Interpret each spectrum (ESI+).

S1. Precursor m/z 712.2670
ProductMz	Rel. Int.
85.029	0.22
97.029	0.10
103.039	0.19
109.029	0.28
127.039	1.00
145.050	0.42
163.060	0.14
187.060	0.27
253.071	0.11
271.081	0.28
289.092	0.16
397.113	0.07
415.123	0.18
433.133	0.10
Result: Tentative composition C29H46NO19+. Confidence 0.68. Retention time: 4.1 min.
Peak formulas, by exact mass: 433.133 C18H25O12+; 415.123 C18H23O11+; 397.113 C18H21O10+; 289.092 C12H17O8+; 271.081 C12H15O7+; 253.071 C12H13O6+; 187.060 C8H11O5+; 163.060 C6H11O5+; 109.029 C6H5O2+; 103.039 C4H7O3+; 97.029 C5H5O2+; 85.029 C4H5O2+

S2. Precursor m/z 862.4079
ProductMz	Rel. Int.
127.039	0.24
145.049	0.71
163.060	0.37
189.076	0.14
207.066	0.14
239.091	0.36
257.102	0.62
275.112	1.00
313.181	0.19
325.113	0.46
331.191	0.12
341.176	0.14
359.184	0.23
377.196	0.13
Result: Likely formula C40H60O19 ([M+NH4]+, ion C40H64NO19+). Confidence 0.81. Retention time: 4.8 min.
Peak formulas, by exact mass: 377.196 C21H29O6+; 359.184 C21H27O5+; 341.176 C21H25O4+; 331.191 C20H27O4+; 325.113 C12H21O10+; 313.181 C20H25O3+; 275.112 C12H19O7+; 257.102 C12H17O6+; 239.091 C12H15O5+; 207.066 C11H11O4+; 189.076 C8H13O5+; 163.060 C6H11O5+

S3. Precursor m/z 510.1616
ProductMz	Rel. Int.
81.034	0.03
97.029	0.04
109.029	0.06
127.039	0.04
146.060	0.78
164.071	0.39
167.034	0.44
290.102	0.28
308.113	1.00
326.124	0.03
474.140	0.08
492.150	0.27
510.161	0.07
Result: Neutral losses: H2O to 492.150. Ranked ion formulas (unconfirmed): C23H28NO12+ 0.80. Assuming C23H28NO12+: fragments: 492.150 C23H26NO11+, 474.140 C23H24NO10+, 308.113 C15H18NO6+, 290.102 C15H16NO5+, 167.034 C8H7O4+, 164.071 C9H10NO2+, 146.060 C9H8NO+, 109.029 C6H5O2+. Retention time: 4.4 min.

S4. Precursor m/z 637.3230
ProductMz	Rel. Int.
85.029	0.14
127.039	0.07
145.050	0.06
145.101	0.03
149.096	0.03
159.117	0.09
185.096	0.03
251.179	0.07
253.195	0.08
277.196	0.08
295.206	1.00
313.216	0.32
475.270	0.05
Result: Tentative composition C33H49O12+. Confidence 0.84. Retention time: 4.2 min.
Peak formulas, by exact mass: 475.270 C27H39O7+; 313.216 C21H29O2+; 295.206 C21H27O+; 277.196 C21H25+; 253.195 C19H25+; 251.179 C19H23+; 159.117 C12H15+; 85.029 C4H5O2+

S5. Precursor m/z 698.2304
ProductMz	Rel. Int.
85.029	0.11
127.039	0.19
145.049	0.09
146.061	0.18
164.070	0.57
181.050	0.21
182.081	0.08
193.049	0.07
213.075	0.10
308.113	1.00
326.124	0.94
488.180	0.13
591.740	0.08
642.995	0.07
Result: Tentative composition C31H40NO17+. Confidence 0.74. Retention time: 4.3 min.
Peak formulas, by exact mass: 326.124 C15H20NO7+; 308.113 C15H18NO6+; 213.075 C10H13O5+; 193.049 C10H9O4+; 182.081 C9H12NO3+; 181.050 C9H9O4+; 164.070 C9H10NO2+; 85.029 C4H5O2+

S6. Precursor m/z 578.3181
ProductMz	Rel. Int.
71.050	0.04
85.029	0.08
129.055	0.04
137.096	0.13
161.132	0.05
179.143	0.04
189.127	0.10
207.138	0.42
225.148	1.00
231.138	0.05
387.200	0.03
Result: Likely formula C27H44O12 ([M+NH4]+, ion C27H48NO12+). This scan alone may not settle the call. Confidence 0.77. Retention time: 4.1 min.
Peak formulas, by exact mass: 231.138 C15H19O2+; 225.148 C13H21O3+; 207.138 C13H19O2+; 189.127 C13H17O+; 179.143 C12H19O+; 161.132 C12H17+; 137.096 C9H13O+; 129.055 C6H9O3+; 85.029 C4H5O2+

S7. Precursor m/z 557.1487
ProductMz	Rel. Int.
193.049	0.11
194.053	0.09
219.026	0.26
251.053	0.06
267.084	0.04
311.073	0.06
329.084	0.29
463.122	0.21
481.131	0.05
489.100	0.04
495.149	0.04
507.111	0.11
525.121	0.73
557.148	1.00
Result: Tentative composition C22H30NaO15+. Confidence 0.81. Retention time: 4.7 min.
Peak formulas, by exact mass: 557.148 precursor; 525.121 C21H26NaO14+; 495.149 C21H28NaO12+; 481.131 C20H26NaO12+; 329.084 C12H18NaO9+; 311.073 C12H16NaO8+; 267.084 C11H16NaO6+; 251.053 C10H12NaO6+; 219.026 C9H8NaO5+; 193.049 C10H9O4+

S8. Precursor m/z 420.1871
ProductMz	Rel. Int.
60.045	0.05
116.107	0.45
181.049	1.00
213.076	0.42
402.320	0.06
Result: Ranked ion formulas (unconfirmed): C18H30NO10+ 0.78. Assuming C18H30NO10+: assigned ions: 213.076 C10H13O5+, 181.049 C9H9O4+. Retention time: 4.3 min.

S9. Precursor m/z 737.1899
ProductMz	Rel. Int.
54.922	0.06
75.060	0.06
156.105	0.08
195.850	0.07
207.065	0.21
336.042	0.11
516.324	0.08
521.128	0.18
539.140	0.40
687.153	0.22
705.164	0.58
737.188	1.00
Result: Tentative composition C31H38NaO19+. Confidence 0.83. Retention time: 4.8 min.
Peak formulas, by exact mass: 737.188 precursor; 705.164 C30H34NaO18+; 207.065 C11H11O4+

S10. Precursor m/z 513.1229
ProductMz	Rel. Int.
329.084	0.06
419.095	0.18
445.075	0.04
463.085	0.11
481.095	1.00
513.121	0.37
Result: Ranked ion formulas (unconfirmed): C16H26N4O13P+ 0.30; C20H26NaO14+ 0.12. Retention time: 4.7 min.

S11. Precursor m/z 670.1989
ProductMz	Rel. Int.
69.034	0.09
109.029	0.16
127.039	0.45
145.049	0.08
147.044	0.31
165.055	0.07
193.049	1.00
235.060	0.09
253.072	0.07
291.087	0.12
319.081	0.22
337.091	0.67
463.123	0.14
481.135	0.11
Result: Likely formula C29H32O17 ([M+NH4]+, ion C29H36NO17+). Confidence 0.75. Retention time: 4.9 min.
Peak formulas, by exact mass: 481.135 C22H25O12+; 463.123 C22H23O11+; 337.091 C16H17O8+; 319.081 C16H15O7+; 291.087 C15H15O6+; 253.072 C12H13O6+; 235.060 C12H11O5+; 193.049 C10H9O4+; 165.055 C9H9O3+; 147.044 C9H7O2+; 109.029 C6H5O2+; 69.034 C4H5O+

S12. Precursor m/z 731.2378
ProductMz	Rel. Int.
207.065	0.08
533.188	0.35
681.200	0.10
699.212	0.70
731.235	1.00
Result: Tentative composition C36H41O16+. The selected precursor is its M+2 isotope peak. Retention time: 4.9 min.

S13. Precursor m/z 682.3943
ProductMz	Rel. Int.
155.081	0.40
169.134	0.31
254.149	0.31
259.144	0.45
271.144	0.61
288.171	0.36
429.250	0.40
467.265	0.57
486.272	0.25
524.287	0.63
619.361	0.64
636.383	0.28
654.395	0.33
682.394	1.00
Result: Unknown. Retention time: 4.7 min.

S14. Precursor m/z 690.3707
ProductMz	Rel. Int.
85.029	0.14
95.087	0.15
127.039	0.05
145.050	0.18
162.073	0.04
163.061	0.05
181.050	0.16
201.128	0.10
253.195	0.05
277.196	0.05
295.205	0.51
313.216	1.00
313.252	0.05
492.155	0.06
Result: Likely formula C33H52O14 ([M+NH4]+, ion C33H56NO14+). Confidence 0.72. Retention time: 4.5 min.
Peak formulas, by exact mass: 313.252 C22H33O+; 313.216 C21H29O2+; 295.205 C21H27O+; 277.196 C21H25+; 253.195 C19H25+; 201.128 C14H17O+; 181.050 C9H9O4+; 163.061 C6H11O5+; 95.087 C7H11+; 85.029 C4H5O2+

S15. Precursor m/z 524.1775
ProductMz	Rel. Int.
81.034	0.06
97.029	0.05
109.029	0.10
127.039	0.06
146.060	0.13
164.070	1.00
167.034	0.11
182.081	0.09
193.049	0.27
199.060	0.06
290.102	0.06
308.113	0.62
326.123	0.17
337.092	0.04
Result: Tentative composition C24H30NO12+. Confidence 0.60. Retention time: 4.6 min.
Peak formulas, by exact mass: 326.123 C15H20NO7+; 308.113 C15H18NO6+; 290.102 C15H16NO5+; 199.060 C9H11O5+; 193.049 C10H9O4+; 182.081 C9H12NO3+; 167.034 C8H7O4+; 164.070 C9H10NO2+; 109.029 C6H5O2+; 97.029 C5H5O2+; 81.034 C5H5O+

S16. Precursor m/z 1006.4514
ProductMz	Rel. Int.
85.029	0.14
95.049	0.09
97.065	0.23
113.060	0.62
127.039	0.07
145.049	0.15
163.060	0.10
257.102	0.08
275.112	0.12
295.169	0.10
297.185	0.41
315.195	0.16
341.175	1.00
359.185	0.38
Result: Small ions: 113.060 C6H9O2+, 97.065 C6H9O+, 95.049 C6H7O+, 85.029 C4H5O2+. Retention time: 4.8 min.

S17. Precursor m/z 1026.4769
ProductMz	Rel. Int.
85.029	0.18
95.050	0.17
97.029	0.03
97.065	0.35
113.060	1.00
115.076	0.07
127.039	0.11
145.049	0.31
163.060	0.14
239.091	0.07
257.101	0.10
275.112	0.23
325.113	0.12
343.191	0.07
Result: Small ions: 115.076 C6H11O2+, 113.060 C6H9O2+, 97.065 C6H9O+, 95.050 C6H7O+, 85.029 C4H5O2+. Retention time: 4.6 min.

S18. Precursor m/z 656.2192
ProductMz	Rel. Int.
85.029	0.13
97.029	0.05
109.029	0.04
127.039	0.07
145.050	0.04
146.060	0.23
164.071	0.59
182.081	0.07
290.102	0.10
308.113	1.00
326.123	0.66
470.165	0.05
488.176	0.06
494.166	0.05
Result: Tentative composition C29H38NO16+. Confidence 0.81. Retention time: 4.9 min.
Peak formulas, by exact mass: 494.166 C23H28NO11+; 488.176 C21H30NO12+; 470.165 C21H28NO11+; 326.123 C15H20NO7+; 308.113 C15H18NO6+; 290.102 C15H16NO5+; 182.081 C9H12NO3+; 164.071 C9H10NO2+; 146.060 C9H8NO+; 109.029 C6H5O2+; 97.029 C5H5O2+; 85.029 C4H5O2+

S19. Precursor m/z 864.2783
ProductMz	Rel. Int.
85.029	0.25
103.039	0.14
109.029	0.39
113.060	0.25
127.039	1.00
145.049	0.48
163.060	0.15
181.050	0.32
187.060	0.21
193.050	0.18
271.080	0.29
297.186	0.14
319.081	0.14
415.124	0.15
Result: Tentative composition C36H50NO23+. Confidence 0.84. Retention time: 4.7 min.
Peak formulas, by exact mass: 415.124 C18H23O11+; 319.081 C16H15O7+; 297.186 C20H25O2+; 271.080 C12H15O7+; 193.050 C10H9O4+; 187.060 C8H11O5+; 181.050 C9H9O4+; 163.060 C6H11O5+; 113.060 C6H9O2+; 109.029 C6H5O2+; 103.039 C4H7O3+; 85.029 C4H5O2+

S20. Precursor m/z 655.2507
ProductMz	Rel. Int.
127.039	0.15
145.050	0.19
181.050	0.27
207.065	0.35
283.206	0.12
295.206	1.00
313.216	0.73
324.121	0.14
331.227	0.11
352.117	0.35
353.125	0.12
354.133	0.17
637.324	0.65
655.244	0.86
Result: Not annotated. Retention time: 4.6 min.

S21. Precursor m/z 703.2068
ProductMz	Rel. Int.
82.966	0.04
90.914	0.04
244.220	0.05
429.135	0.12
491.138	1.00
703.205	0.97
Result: Tentative composition C28H40NaO19+. Confidence 0.51. Retention time: 4.2 min.

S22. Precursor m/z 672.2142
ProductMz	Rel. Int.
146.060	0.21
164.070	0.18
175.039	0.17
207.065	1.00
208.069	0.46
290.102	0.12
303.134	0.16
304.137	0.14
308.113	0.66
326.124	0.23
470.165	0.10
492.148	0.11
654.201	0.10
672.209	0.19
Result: Tentative composition C29H38NO17+. Confidence 0.87. Retention time: 4.7 min.
Peak formulas, by exact mass: 672.209 precursor; 654.201 C29H36NO16+; 470.165 C21H28NO11+; 326.124 C15H20NO7+; 308.113 C15H18NO6+; 290.102 C15H16NO5+; 207.065 C11H11O4+; 175.039 C10H7O3+; 164.070 C9H10NO2+

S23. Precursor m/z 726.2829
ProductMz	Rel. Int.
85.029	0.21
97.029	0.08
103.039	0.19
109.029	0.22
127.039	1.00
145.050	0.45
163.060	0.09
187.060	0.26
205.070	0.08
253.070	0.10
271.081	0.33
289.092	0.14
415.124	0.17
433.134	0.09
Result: Ranked ion formulas (unconfirmed): C30H48NO19+ 0.71. If right, neutral C30H44O19, [M+NH4]+. Assuming C30H48NO19+: fragments: 433.134 C18H25O12+, 415.124 C18H23O11+, 289.092 C12H17O8+, 271.081 C12H15O7+, 253.070 C12H13O6+, 205.070 C8H13O6+, 187.060 C8H11O5+, 163.060 C6H11O5+, 109.029 C6H5O2+, 103.039 C4H7O3+, 97.029 C5H5O2+, 85.029 C4H5O2+. Retention time: 4.9 min.

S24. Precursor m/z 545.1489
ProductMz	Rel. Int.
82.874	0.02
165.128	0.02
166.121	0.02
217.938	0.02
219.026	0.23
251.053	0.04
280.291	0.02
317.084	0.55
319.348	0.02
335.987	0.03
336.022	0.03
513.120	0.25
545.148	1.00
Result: Tentative composition C21H30NaO15+. Confidence 0.81. Retention time: 4.2 min.
Peak formulas, by exact mass: 545.148 precursor; 513.120 C20H26NaO14+; 317.084 C11H18NaO9+; 251.053 C10H12NaO6+; 219.026 C9H8NaO5+

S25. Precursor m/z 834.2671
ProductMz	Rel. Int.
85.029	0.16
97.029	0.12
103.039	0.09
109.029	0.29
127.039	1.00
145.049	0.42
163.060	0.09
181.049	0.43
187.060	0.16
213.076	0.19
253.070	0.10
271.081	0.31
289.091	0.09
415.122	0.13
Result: Tentative composition C35H48NO22+. Confidence 0.63. Retention time: 4.8 min.
Peak formulas, by exact mass: 415.122 C18H23O11+; 289.091 C12H17O8+; 271.081 C12H15O7+; 253.070 C12H13O6+; 213.076 C10H13O5+; 187.060 C8H11O5+; 181.049 C9H9O4+; 163.060 C6H11O5+; 109.029 C6H5O2+; 103.039 C4H7O3+; 97.029 C5H5O2+; 85.029 C4H5O2+

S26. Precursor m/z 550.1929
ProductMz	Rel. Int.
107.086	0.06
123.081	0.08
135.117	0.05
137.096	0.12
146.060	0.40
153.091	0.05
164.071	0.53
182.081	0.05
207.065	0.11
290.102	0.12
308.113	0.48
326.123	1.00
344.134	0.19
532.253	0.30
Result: The ion is C26H32NO12+. This scan alone may not settle the call. Confidence 0.96. Retention time: 4.6 min.
Peak formulas, by exact mass: 344.134 C15H22NO8+; 326.123 C15H20NO7+; 308.113 C15H18NO6+; 290.102 C15H16NO5+; 207.065 C11H11O4+; 182.081 C9H12NO3+; 164.071 C9H10NO2+; 153.091 C9H13O2+; 146.060 C9H8NO+; 137.096 C9H13O+; 135.117 C10H15+; 123.081 C8H11O+; 107.086 C8H11+

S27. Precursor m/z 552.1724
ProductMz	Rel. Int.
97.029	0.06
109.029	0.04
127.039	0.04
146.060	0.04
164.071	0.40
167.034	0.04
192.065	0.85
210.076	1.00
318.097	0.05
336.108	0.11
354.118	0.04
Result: Likely formula C25H29NO13 ([M+H]+, ion C25H30NO13+). This scan alone may not settle the call. Confidence 0.71. Retention time: 4.4 min.
Peak formulas, by exact mass: 354.118 C16H20NO8+; 336.108 C16H18NO7+; 318.097 C16H16NO6+; 210.076 C10H12NO4+; 192.065 C10H10NO3+; 167.034 C8H7O4+; 164.071 C9H10NO2+; 146.060 C9H8NO+; 109.029 C6H5O2+; 97.029 C5H5O2+

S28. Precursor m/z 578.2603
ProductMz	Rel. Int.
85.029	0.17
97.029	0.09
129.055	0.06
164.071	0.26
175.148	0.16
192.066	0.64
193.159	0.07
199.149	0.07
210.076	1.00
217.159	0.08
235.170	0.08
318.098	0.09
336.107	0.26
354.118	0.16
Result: Ranked ion formulas (unconfirmed): C29H40NO11+ 0.70. If right, neutral C29H36O11, [M+NH4]+. Assuming C29H40NO11+: assigned ions: 354.118 C16H20NO8+, 336.107 C16H18NO7+, 318.098 C16H16NO6+, 235.170 C15H23O2+, 217.159 C15H21O+, 210.076 C10H12NO4+, 199.149 C15H19+, 193.159 C13H21O+, 192.066 C10H10NO3+, 175.148 C13H19+, 164.071 C9H10NO2+, 129.055 C6H9O3+, 97.029 C5H5O2+, 85.029 C4H5O2+. Retention time: 4.3 min.

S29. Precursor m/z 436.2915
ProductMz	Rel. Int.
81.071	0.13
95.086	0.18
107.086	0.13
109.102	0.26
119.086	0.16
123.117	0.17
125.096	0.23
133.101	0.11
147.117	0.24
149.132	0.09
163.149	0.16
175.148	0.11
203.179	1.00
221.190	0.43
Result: Likely formula C21H38O8 ([M+NH4]+, ion C21H42NO8+). Confidence 0.89. Retention time: 4.3 min.
Peak formulas, by exact mass: 221.190 C15H25O+; 203.179 C15H23+; 175.148 C13H19+; 163.149 C12H19+; 149.132 C11H17+; 147.117 C11H15+; 133.101 C10H13+; 125.096 C8H13O+; 123.117 C9H15+; 119.086 C9H11+; 109.102 C8H13+; 107.086 C8H11+; 95.086 C7H11+; 81.071 C6H9+

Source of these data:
Sample origin: Huernia zebrina
Acquired on: Orbitrap Fusion
Study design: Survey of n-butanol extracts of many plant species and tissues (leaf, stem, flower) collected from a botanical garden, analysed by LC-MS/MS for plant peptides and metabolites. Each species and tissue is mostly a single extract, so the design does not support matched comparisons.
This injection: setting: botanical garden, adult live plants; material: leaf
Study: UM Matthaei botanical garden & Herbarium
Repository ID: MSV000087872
